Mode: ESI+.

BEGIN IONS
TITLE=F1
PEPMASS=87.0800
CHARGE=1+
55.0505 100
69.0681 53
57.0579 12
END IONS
Best ion formula, uncertain: C5H11O+. A better scan would help confirm this. Much of the strong signal is not assigned to this ion. Eluted at 14.2 min.

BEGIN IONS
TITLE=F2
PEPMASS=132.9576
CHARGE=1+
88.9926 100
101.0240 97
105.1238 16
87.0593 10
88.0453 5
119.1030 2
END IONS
Likely inorganic or metal-containing ion. A better scan would help confirm this. Eluted at 14.3 min.

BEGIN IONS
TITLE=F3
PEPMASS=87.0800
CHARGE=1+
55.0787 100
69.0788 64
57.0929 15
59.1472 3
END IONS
Best ion formula, uncertain: C5H11O+. A better scan would help confirm this. Much of the strong signal is not assigned to this ion. Eluted at 14.3 min.

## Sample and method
Organism: Homo sapiens
Mass spectrometer: LTQ Orbitrap Velos (Thermo Scientific)
Preparation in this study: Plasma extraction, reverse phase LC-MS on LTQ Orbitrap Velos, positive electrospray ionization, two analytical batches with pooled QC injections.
Material: maternal plasma
Data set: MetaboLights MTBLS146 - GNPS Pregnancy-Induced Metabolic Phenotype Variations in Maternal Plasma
Keywords: Homo sapiens
